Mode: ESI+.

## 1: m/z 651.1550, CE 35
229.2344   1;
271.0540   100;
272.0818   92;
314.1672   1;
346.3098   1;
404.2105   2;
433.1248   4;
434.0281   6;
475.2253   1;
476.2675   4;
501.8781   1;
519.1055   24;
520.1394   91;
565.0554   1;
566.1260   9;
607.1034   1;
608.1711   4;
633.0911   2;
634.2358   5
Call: The ion is C29H31O17+. This scan alone may not settle the call. Retention 3463 s.

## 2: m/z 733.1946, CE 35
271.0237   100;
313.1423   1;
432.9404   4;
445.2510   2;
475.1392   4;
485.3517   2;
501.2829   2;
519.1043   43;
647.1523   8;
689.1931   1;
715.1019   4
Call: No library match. Candidate ion formulas, none certain: C30H41N2O15S2+ 0.30. Retention 3465 s.

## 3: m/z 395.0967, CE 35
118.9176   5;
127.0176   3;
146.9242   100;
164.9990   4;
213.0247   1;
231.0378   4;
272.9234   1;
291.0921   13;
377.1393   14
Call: The ion is C18H19O10+. This scan alone may not settle the call. Much of the strong signal is not assigned to this ion. Retention 3479 s.

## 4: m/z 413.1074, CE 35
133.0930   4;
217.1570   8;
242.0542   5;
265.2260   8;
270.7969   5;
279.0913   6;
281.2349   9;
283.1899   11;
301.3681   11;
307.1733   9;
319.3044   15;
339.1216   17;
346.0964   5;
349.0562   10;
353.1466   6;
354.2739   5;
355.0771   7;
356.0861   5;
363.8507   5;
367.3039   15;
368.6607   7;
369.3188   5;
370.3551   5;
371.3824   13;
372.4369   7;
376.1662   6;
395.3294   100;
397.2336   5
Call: Ion formula probably C18H21O11+. Another ion of the same compound would help confirm this. Much of the strong signal is not assigned to this ion. Retention 3480 s.

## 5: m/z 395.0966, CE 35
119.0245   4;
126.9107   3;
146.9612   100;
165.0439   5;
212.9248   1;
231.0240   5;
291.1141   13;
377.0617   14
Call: The ion is C18H19O10+. This scan alone may not settle the call. Much of the strong signal is not assigned to this ion. Retention 3481 s.

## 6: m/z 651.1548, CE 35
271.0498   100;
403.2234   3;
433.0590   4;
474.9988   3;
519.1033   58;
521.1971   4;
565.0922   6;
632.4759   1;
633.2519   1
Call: The ion is C29H31O17+. This scan alone may not settle the call. Much of the strong signal is not assigned to this ion. Retention 3483 s.

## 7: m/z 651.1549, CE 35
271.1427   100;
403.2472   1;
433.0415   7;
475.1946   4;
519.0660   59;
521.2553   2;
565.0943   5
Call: The ion is C29H31O17+. This scan alone may not settle the call. Much of the strong signal is not assigned to this ion. Retention 3485 s.

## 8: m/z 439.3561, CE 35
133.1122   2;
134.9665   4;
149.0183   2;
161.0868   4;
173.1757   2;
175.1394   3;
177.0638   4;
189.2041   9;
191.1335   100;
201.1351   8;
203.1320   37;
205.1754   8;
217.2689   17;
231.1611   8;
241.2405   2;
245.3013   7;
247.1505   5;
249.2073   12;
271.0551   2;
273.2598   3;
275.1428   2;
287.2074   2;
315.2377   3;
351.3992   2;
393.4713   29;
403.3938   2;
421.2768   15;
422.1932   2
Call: Ion formula probably C30H47O2+. This scan alone may not settle the call. Much of the strong signal is not assigned to this ion. Retention 3488 s.

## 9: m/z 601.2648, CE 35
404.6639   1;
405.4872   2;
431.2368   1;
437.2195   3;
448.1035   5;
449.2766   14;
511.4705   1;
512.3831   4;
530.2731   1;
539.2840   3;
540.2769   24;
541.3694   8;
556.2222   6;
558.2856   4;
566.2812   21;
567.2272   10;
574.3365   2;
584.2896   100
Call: The ion is C33H37N4O7+. This scan alone may not settle the call. Much of the strong signal is not assigned to this ion. Retention 3488 s.

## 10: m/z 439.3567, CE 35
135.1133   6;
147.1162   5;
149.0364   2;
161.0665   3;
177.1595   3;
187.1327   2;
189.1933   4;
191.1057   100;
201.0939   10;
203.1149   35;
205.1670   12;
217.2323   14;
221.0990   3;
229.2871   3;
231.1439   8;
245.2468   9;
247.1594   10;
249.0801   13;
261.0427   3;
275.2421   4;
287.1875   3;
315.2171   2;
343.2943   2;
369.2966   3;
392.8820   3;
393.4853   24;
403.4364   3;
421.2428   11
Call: Ion formula probably C30H47O2+. Much of the strong signal is not assigned to this ion. Retention 3490 s.

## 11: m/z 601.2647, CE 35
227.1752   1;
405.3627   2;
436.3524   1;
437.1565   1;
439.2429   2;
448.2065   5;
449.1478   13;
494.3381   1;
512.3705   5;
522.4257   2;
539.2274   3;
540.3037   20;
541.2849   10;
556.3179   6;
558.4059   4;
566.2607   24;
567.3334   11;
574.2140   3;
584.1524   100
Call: The ion is C33H37N4O7+. This scan alone may not settle the call. Much of the strong signal is not assigned to this ion. Retention 3490 s.

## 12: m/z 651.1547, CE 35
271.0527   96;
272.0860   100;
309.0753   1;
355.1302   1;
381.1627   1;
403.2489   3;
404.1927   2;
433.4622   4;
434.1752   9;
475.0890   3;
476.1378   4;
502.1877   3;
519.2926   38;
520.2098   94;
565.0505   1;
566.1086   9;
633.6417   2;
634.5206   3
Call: The ion is C29H31O17+. This scan alone may not settle the call. Much of the strong signal is not assigned to this ion. Retention 3495 s.

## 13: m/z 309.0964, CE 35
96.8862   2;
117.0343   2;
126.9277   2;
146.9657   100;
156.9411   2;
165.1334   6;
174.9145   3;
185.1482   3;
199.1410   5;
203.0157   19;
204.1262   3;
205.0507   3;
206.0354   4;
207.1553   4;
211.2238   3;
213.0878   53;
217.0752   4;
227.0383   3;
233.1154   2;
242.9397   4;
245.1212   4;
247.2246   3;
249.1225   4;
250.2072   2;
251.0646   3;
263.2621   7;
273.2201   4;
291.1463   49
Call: Ion formula probably C15H17O7+. This scan alone may not settle the call. Much of the strong signal is not assigned to this ion. Retention 3497 s.

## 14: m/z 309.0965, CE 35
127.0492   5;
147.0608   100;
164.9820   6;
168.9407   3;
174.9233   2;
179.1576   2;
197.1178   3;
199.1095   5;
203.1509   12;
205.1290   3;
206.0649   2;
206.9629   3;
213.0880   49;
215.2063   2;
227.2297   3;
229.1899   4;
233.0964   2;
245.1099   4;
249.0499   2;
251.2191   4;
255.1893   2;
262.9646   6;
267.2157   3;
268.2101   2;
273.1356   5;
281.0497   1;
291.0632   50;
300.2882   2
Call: Ion formula probably C15H17O7+. This scan alone may not settle the call. Much of the strong signal is not assigned to this ion. Retention 3498 s.

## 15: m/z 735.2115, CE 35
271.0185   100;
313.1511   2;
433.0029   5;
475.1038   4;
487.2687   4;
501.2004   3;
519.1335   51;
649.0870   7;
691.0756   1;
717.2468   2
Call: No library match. Candidate ion formulas, none certain: C28H40N4O17P+ 0.11. Retention 3506 s.

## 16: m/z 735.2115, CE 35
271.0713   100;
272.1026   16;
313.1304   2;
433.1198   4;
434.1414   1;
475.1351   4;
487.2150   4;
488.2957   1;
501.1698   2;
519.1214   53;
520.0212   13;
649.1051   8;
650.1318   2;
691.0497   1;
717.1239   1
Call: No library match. Candidate ion formulas, none certain: C28H40N4O17P+ 0.12. Retention 3509 s.

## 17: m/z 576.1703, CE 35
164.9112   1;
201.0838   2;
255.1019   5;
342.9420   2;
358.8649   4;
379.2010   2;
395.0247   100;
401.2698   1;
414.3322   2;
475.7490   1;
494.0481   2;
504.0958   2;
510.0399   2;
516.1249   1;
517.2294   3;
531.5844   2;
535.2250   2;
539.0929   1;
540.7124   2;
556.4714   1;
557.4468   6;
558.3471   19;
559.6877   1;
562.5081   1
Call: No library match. Candidate ion formulas, none certain: C27H30NO13+ 0.33. Retention 3513 s.

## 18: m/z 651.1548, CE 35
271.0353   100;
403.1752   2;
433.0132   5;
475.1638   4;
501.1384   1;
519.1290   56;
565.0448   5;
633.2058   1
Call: The ion is C29H31O17+. This scan alone may not settle the call. Much of the strong signal is not assigned to this ion. Retention 3519 s.

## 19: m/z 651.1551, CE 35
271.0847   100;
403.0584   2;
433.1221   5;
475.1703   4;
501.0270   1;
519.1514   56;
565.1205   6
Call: The ion is C29H31O17+. This scan alone may not settle the call. Much of the strong signal is not assigned to this ion. Retention 3521 s.

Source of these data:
Listed for the study as a whole: Petroselinum crispum, blank sample
MS platform: LTQ-FT (Thermo Fisher Scientific)
Sample metadata: tissue: shoot; treatment: greenhouse grown, 34S labeled; cultivar: Paramount
Project: LC-MS analysis of parsley
Repository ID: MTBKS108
